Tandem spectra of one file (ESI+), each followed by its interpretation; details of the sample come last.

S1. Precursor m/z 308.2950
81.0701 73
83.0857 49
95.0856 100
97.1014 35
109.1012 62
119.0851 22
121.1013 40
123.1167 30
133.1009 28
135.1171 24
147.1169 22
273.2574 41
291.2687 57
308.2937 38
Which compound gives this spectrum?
Tentatively the lipid FA 20:2 amide (C20H37NO, [M+H]+). RT 693 s.
Annotated peaks: 81.0701: C6H9+; 83.0857: C6H11+; 95.0856: C7H11+; 97.1014: C7H13+; 109.1012: C8H13+; 119.0851: C9H11+; 121.1013: C9H13+; 123.1167: C9H15+; 133.1009: C10H13+; 135.1171: C10H15+; 147.1169: C11H15+; 273.2574: C20H33+ (loss of H2O + NH3); 291.2687: C20H35O+ (loss of NH3); 308.2937: C20H38NO+ (precursor)

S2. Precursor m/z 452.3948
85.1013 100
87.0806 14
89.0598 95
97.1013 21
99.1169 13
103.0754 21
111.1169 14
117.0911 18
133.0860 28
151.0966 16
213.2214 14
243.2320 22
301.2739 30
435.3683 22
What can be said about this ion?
Tentatively CCCCCCCCCCCCCCOCCOCCOCCOCCOCCO or a related isomer (C24H50O6, [M+NH4]+). Class: Organooxygen compounds. RT 678 s.
Annotated peaks: 85.1013: C6H13+; 87.0806: C5H11O+; 97.1013: C7H13+; 99.1169: C7H15+; 103.0754: C5H11O2+; 111.1169: C8H15+; 117.0911: C6H13O2+; 151.0966: C6H15O4+; 213.2214: C14H29O+; 243.2320: C15H31O2+; 435.3683: C24H51O6+ (loss of NH3)

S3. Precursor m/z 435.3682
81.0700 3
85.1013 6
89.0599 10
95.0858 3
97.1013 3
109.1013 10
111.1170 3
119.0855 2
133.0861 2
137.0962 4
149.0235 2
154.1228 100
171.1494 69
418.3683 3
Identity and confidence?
Best ion formula, uncertain: C24H51O6+. The call may need more than this one scan. Some main peaks are unassigned, so the spectrum may be mixed. RT 681 s.

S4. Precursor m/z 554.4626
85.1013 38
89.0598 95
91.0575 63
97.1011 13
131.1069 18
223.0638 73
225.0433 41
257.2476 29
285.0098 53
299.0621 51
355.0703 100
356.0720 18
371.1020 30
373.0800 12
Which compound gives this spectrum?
Likely siloxane background ion. RT 689 s.

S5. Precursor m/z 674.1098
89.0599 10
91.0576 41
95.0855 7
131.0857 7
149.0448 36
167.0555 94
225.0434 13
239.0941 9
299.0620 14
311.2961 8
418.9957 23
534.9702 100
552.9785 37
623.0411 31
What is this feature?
Small ions: 149.0448 C5H9O5+, 131.0857 C10H11+, 95.0855 C7H11+, 89.0599 C4H9O2+. RT 695 s.

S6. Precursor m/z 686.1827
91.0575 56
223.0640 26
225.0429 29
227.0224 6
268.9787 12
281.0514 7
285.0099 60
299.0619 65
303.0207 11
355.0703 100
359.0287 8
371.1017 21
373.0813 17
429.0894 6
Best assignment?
Likely siloxane background ion. RT 685 s.

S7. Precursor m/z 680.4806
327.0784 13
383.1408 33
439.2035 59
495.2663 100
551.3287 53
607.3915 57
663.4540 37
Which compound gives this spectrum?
Likely Tris(2,4-di-tert-butylphenyl)phosphate, CC(C)(C)c1ccc(OP(=O)(Oc2ccc(C(C)(C)C)cc2C(C)(C)C)Oc2ccc(C(C)(C)C)cc2C(C)(C)C)c(C(C)(C)C)c1 (C42H63O4P, [M+NH4]+). Class: Organic phosphoric acids and derivatives. RT 697 s.
Annotated peaks: 327.0784: C18H16O4P+; 383.1408: C22H24O4P+; 439.2035: C26H32O4P+; 495.2663: C30H40O4P+; 551.3287: C34H48O4P+; 607.3915: C38H56O4P+ (loss of C4H11N); 663.4540: C42H64O4P+ (loss of NH3)
Ranked candidates for C42H63O4P [M+NH4]+: Tris(2,4-di-tert-butylphenyl)phosphate, CC(C)(C)c1ccc(OP(=O)(Oc2ccc(C(C)(C)C)cc2C(C)(C)C)Oc2ccc(C(C)(C)C)cc2C(C)(C)C)c(C(C)(C)C)c1 (0.84); something else (0.16)

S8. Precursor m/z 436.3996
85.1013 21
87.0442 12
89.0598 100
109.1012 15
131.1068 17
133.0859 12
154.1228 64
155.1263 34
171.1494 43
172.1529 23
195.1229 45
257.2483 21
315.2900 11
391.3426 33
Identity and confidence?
Best ion formula, uncertain: C24H54NO5+. RT 681 s.
Annotated peaks: 85.1013: C6H13+; 87.0442: C4H7O2+; 109.1012: C8H13+; 131.1068: C7H15O2+; 154.1228: C9H16NO+; 195.1229: C8H19O5+; 391.3426: C22H47O5+ (loss of C2H7N)

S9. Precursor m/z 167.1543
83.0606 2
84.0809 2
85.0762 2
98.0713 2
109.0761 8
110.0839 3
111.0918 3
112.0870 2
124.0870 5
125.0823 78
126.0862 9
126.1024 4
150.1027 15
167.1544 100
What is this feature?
Best ion formula, uncertain: C10H19N2+. The call may need more than this one scan. RT 713 s.

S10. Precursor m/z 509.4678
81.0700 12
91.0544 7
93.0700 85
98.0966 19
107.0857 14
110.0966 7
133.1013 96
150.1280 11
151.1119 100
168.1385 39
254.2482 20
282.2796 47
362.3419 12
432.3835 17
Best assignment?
Best ion formula, uncertain: C31H61N2O3+. This ion alone may not settle the call. RT 712 s.
Annotated peaks: 81.0700: C6H9+; 91.0544: C7H7+; 93.0700: C7H9+; 98.0966: C6H12N+; 107.0857: C8H11+; 110.0966: C7H12N+; 133.1013: C10H13+; 150.1280: C10H16N+; 151.1119: C10H15O+; 168.1385: C10H18NO+; 254.2482: C16H32NO+; 282.2796: C18H36NO+; 362.3419: C24H44NO+; 432.3835: C28H50NO2+ (loss of C3H11NO)

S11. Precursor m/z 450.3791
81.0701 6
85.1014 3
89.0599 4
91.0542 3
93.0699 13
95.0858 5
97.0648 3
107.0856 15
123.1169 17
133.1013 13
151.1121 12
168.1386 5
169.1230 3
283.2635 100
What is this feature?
Likely formula C24H48O6 ([M+NH4]+, ion C24H52NO6+). Some main peaks are unassigned, so the spectrum may be mixed. RT 694 s.

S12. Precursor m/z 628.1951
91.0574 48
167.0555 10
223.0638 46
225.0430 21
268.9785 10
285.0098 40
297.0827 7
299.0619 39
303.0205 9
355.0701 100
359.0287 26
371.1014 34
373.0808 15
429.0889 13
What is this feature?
Likely siloxane background ion. RT 698 s.

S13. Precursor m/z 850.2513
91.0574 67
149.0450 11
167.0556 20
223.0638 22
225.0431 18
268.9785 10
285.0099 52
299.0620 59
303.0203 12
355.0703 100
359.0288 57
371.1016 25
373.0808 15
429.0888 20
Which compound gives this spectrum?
Likely siloxane background ion. RT 718 s.

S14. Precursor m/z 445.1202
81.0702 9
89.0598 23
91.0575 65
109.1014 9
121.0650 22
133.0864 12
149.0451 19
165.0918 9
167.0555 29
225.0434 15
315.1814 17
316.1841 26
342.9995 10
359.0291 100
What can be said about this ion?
Best ion formula, uncertain: C20H26KN2O5S+. RT 698 s.

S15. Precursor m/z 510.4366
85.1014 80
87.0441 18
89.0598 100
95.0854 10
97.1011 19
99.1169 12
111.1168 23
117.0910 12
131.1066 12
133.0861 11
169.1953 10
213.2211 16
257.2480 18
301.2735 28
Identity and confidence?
Tentatively CCCCCCCCCCCCCCCOCCOCCOCCOCCOCCOCCO or a related isomer (C27H56O7, [M+NH4]+). Class: Organooxygen compounds. RT 690 s.
Annotated peaks: 85.1014: C6H13+; 87.0441: C4H7O2+; 95.0854: C7H11+; 97.1011: C7H13+; 99.1169: C7H15+; 111.1168: C8H15+; 117.0910: C6H13O2+; 131.1066: C7H15O2+; 169.1953: C12H25+; 213.2211: C14H29O+; 257.2480: C16H33O2+

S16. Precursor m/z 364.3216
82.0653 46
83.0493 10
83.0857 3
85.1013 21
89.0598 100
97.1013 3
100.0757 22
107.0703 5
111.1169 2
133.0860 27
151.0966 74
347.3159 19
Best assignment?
Ion formula C23H42NO2+; adduct and structure open. A better scan would help confirm this. RT 687 s.
Annotated peaks: 82.0653: C5H8N+; 83.0493: C5H7O+; 85.1013: C6H13+; 100.0757: C5H10NO+

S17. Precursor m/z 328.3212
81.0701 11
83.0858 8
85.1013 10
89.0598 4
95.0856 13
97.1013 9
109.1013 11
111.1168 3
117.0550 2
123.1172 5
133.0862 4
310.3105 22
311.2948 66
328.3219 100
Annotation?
[M+H]+ of C20H41NO2; probably NAE 18:0, CCCCCCCCCCCCCCCCCC(=O)NCCO or a near isomer. Class: Organonitrogen compounds. RT 693 s.
Annotated peaks: 81.0701: C6H9+; 83.0858: C6H11+; 85.1013: C6H13+; 95.0856: C7H11+; 97.1013: C7H13+; 109.1013: C8H13+; 111.1168: C8H15+; 123.1172: C9H15+; 310.3105: C20H40NO+ (loss of H2O); 311.2948: C20H39O2+ (loss of NH3); 328.3219: C20H42NO2+ (precursor)
Ranked candidates for C20H41NO2 [M+H]+: NAE 18:0, CCCCCCCCCCCCCCCCCC(=O)NCCO (0.81); something else (0.19)

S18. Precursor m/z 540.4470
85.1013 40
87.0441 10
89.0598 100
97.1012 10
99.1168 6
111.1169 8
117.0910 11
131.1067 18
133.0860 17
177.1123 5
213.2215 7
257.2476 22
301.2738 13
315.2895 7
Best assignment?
Tentatively CCCCCCCCCCCCCCOCCOCCOCCOCCOCCOCCOCCO or a related isomer (C28H58O8, [M+NH4]+). Class: Organooxygen compounds. RT 677 s.
Annotated peaks: 85.1013: C6H13+; 87.0441: C4H7O2+; 97.1012: C7H13+; 99.1168: C7H15+; 111.1169: C8H15+; 117.0910: C6H13O2+; 131.1067: C7H15O2+; 213.2215: C14H29O+; 257.2476: C16H33O2+
Ranked candidates for C28H58O8 [M+NH4]+: CCCCCCCCCCCCCCOCCOCCOCCOCCOCCOCCOCCO (0.16); CCCCCCCCCCCCOCC(C)OCC(C)OCCOCCOCCOCCOCCO (0.06); something else (0.78)

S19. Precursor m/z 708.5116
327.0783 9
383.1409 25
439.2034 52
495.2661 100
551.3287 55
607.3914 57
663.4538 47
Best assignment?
Likely siloxane background ion. A better scan would help confirm this. RT 701 s.

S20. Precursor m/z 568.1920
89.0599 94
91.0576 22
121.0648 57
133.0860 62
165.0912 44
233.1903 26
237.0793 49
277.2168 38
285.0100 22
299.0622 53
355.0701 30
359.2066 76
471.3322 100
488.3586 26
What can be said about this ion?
Likely siloxane background ion. A better scan would help confirm this. RT 715 s.

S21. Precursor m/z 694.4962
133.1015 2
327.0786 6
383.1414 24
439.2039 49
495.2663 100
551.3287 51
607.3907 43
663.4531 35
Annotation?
Mass differences fit CH5N to 663.4531. Ranked ion formulas (unconfirmed): C43H69NO4P+ (score 0.23, explains 93%). RT 696 s.

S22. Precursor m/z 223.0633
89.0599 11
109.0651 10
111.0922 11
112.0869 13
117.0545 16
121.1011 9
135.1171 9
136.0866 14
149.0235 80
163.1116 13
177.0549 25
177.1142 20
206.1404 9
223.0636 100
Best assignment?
Small ions: 136.0866 C7H10N3+, 117.0545 C5H9O3+, 111.0922 C6H11N2+, 109.0651 C7H9O+, 89.0599 C4H9O2+. RT 697 s.

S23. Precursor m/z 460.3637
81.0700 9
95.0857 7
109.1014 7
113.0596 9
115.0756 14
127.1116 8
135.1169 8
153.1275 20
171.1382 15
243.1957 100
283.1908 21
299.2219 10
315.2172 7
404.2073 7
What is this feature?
Best ion formula, uncertain: C25H50NO6+. RT 692 s.
Annotated peaks: 81.0700: C6H9+; 95.0857: C7H11+; 109.1014: C8H13+; 113.0596: C6H9O2+; 115.0756: C6H11O2+; 127.1116: C8H15O+; 135.1169: C10H15+; 153.1275: C10H17O+; 171.1382: C10H19O2+; 243.1957: C14H27O3+; 299.2219: C17H31O4+; 315.2172: C17H31O5+

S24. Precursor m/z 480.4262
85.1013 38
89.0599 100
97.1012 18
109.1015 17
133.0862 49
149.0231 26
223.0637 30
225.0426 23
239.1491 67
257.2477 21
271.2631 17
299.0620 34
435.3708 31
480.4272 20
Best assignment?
Tentatively 2-[2-[2-[2-(2-hexadecoxyethoxy)ethoxy]ethoxy]ethoxy]ethanol, CCCCCCCCCCCCCCCCOCCOCCOCCOCCOCCO or a related isomer (C26H54O6, [M+NH4]+). Class: Organooxygen compounds. RT 681 s.
Annotated peaks: 85.1013: C6H13+; 97.1012: C7H13+; 109.1015: C8H13+; 239.1491: C10H23O6+; 257.2477: C16H33O2+; 480.4272: C26H58NO6+ (precursor)
Ranked candidates for C26H54O6 [M+NH4]+: 2-[2-[2-[2-(2-hexadecoxyethoxy)ethoxy]ethoxy]ethoxy]ethanol, CCCCCCCCCCCCCCCCOCCOCCOCCOCCOCCO (0.27); something else (0.73)

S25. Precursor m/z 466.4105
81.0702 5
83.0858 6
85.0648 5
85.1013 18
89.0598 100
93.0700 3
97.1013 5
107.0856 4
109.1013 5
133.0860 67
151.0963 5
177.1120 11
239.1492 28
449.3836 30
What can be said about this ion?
Tentatively CCCCCCCCCCCCCCCOCCOCCOCCOCCOCCO or a related isomer (C25H52O6, [M+NH4]+). Class: Organooxygen compounds. RT 702 s.
Annotated peaks: 81.0702: C6H9+; 83.0858: C6H11+; 85.0648: C5H9O+; 85.1013: C6H13+; 97.1013: C7H13+; 109.1013: C8H13+; 151.0963: C6H15O4+; 239.1492: C10H23O6+; 449.3836: C25H53O6+ (loss of NH3)
Ranked candidates for C25H52O6 [M+NH4]+: CCCCCCCCCCCCCCCOCCOCCOCCOCCOCCO (0.52); something else (0.48)

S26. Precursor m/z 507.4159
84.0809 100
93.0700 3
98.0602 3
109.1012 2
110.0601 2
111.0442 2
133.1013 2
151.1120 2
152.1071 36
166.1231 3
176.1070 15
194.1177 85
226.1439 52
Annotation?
Best ion formula, uncertain: C30H55N2O4+. RT 695 s.
Annotated peaks: 84.0809: C5H10N+; 152.1071: C9H14NO+; 176.1070: C11H14NO+; 194.1177: C11H16NO2+; 226.1439: C12H20NO3+

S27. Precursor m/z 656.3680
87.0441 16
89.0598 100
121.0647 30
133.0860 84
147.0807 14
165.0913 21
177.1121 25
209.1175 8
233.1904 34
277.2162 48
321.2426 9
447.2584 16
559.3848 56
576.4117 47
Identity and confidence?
Best ion formula, uncertain: C30H58NO12S+. RT 716 s.
Annotated peaks: 87.0441: C4H7O2+; 89.0598: C4H9O2+; 121.0647: C8H9O+; 133.0860: C6H13O3+; 147.0807: C10H11O+; 165.0913: C10H13O2+; 177.1121: C8H17O4+; 209.1175: C12H17O3+; 233.1904: C16H25O+; 277.2162: C18H29O2+; 321.2426: C20H33O3+; 447.2584: C22H39O9+; 559.3848: C30H55O9+ (loss of H3NO3S); 576.4117: C30H58NO9+ (loss of SO3)

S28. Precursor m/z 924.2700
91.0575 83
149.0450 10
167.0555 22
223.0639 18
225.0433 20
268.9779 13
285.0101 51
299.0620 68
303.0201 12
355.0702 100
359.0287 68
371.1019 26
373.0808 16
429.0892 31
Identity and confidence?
Likely siloxane background ion. RT 712 s.

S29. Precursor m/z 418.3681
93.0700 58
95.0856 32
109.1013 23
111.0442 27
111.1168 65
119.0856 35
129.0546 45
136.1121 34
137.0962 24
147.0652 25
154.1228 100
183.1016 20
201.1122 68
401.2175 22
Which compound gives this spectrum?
Best ion formula, uncertain: C27H48NO2+. RT 707 s.
Annotated peaks: 93.0700: C7H9+; 95.0856: C7H11+; 109.1013: C8H13+; 111.0442: C6H7O2+; 111.1168: C8H15+; 119.0856: C9H11+; 136.1121: C9H14N+; 137.0962: C9H13O+; 154.1228: C9H16NO+

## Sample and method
Source given for the study: environmental samples
Acquired on: Q Exactive
Study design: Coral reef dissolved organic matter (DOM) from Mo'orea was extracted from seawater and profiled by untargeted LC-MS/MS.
Method: Q Exactive LC-MS/MS, PPL extract
Material: seawater DOM (PPL extract)
Setting: coral reef, Mo'orea
Dataset: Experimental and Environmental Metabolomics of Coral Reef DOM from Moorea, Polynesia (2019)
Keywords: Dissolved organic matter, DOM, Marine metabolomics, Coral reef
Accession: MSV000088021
